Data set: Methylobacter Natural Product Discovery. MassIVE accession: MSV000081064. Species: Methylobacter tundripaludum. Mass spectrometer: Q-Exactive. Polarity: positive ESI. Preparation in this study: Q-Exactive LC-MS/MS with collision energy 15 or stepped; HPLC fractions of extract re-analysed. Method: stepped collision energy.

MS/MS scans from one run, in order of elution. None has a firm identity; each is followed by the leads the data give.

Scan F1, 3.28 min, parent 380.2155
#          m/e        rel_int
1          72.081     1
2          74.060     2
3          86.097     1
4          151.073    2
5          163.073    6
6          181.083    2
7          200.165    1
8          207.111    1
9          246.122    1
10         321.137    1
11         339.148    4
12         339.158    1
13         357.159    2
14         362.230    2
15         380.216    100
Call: Small ions: 86.097 C5H12N+, 74.060 C3H8NO+, 72.081 C4H10N+. Commonly read as 86.097 (leucine or isoleucine immonium), though other structures fit.

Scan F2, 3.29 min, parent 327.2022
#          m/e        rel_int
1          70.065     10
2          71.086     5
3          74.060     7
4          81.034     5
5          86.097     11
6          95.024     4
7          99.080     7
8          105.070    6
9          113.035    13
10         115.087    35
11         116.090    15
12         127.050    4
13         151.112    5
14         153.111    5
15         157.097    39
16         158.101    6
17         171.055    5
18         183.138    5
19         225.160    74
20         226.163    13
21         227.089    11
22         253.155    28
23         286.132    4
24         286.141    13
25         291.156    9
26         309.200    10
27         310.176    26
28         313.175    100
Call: Mass differences fit NH3 to 310.176. Small ions: 157.097 C7H13N2O2+, 115.087 C5H11N2O+, 113.035 C4H5N2O2+, 105.070 C8H9+, 99.080 C6H11O+, 86.097 C5H12N+, 74.060 C3H8NO+, 70.065 C4H8N+.

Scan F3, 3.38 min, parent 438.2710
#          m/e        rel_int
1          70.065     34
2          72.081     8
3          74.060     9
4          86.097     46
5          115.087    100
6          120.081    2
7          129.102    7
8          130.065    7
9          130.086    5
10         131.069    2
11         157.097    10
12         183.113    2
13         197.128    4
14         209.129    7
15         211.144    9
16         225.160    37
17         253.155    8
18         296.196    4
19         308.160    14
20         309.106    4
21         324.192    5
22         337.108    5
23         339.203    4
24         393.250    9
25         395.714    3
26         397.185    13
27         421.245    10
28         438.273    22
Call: Best ion formula, uncertain: C21H36N5O5+.
Peak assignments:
70.065 = C4H8N+
72.081 = C4H10N+
74.060 = C3H8NO+
86.097 = C5H12N+
115.087 = C5H11N2O+
129.102 = C6H13N2O+
130.065 = C9H8N+
130.086 = C6H12NO2+
157.097 = C7H13N2O2+
197.128 = C10H17N2O2+
209.129 = C11H17N2O2+
211.144 = C11H19N2O2+
225.160 = C12H21N2O2+
253.155 = C13H21N2O3+
308.160 = C15H22N3O4+
324.192 = C16H26N3O4+
393.250 = C20H33N4O4+ (CH3NO lost)
421.245 = C21H33N4O5+ (NH3 lost)
438.273 = C21H36N5O5+ precursor

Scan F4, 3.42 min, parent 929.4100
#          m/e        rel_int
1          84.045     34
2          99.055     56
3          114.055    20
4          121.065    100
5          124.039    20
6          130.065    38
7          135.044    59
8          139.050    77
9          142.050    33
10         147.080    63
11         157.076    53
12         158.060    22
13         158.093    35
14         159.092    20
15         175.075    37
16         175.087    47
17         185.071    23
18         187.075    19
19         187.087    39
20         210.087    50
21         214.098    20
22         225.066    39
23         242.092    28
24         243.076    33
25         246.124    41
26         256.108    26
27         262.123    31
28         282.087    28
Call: Small ions: 159.092 C10H11N2+, 157.076 C10H9N2+, 142.050 C6H8NO3+, 139.050 C6H7N2O2+, 130.065 C9H8N+, 124.039 C6H6NO2+, 121.065 C8H9O+, 114.055 C5H8NO2+, 99.055 C4H7N2O+, 84.045 C4H6NO+. Commonly read as 159.092 (tryptophan immonium), 130.065 (indole methylene), 84.045 (glutamate or glutamine fragment), though other structures fit.

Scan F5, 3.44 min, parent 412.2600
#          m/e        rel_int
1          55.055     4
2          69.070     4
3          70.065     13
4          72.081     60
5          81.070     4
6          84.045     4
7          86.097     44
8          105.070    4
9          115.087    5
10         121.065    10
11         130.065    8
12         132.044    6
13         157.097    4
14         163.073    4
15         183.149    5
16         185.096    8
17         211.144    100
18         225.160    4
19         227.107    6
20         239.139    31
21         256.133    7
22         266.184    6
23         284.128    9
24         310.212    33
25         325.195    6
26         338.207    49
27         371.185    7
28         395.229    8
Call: Small ions: 130.065 C9H8N+, 121.065 C8H9O+, 86.097 C5H12N+, 72.081 C4H10N+, 70.065 C4H8N+. Commonly read as 86.097 (leucine or isoleucine immonium), though other structures fit.

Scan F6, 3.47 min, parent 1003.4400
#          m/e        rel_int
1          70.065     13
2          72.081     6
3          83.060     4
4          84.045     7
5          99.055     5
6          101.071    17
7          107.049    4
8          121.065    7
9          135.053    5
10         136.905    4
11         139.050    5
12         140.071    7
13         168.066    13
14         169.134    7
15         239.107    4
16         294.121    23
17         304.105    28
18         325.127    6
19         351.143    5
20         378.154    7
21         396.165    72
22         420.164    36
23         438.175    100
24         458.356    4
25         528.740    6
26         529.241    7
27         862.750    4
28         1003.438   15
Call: Small ions: 169.134 C9H17N2O+, 168.066 C8H10NO3+, 140.071 C7H10NO2+, 121.065 C8H9O+, 101.071 C4H9N2O+, 99.055 C4H7N2O+, 84.045 C4H6NO+, 72.081 C4H10N+, 70.065 C4H8N+.

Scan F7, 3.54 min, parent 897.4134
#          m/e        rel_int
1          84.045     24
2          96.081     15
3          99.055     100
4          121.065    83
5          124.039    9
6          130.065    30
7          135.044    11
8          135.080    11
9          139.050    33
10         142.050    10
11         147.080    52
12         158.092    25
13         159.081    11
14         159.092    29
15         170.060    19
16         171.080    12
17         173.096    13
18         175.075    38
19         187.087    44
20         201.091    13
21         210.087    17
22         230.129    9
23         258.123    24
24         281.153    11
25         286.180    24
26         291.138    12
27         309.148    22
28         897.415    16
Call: Best ion formula, uncertain: C46H57N8O11+.
Peak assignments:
84.045 = C4H6NO+
96.081 = C6H10N+
99.055 = C4H7N2O+
121.065 = C8H9O+
124.039 = C6H6NO2+
130.065 = C9H8N+
135.044 = C8H7O2+
135.080 = C9H11O+
139.050 = C6H7N2O2+
142.050 = C6H8NO3+
147.080 = C10H11O+
158.092 = C6H12N3O2+
159.081 = C11H11O+
159.092 = C10H11N2+
170.060 = C11H8NO+
171.080 = C12H11O+
173.096 = C12H13O+
175.075 = C11H11O2+
187.087 = C11H11N2O+
201.091 = C13H13O2+
210.087 = C9H12N3O3+
230.129 = C13H16N3O+
258.123 = C14H16N3O2+
281.153 = C19H21O2+
286.180 = C18H24NO2+
309.148 = C20H21O3+
897.415 = C46H57N8O11+ precursor

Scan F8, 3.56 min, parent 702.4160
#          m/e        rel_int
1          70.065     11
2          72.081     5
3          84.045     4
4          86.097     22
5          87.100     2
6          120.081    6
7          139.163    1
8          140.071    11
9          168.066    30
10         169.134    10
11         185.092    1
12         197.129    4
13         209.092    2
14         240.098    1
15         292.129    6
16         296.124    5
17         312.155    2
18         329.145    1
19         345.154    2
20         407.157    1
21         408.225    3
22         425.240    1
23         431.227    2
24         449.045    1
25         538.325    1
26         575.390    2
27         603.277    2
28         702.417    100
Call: Small ions: 168.066 C8H10NO3+, 140.071 C7H10NO2+, 120.081 C8H10N+, 86.097 C5H12N+, 84.045 C4H6NO+, 72.081 C4H10N+, 70.065 C4H8N+. Commonly read as 120.081 (phenylalanine immonium), 86.097 (leucine or isoleucine immonium), 70.065 (proline immonium), though other structures fit.
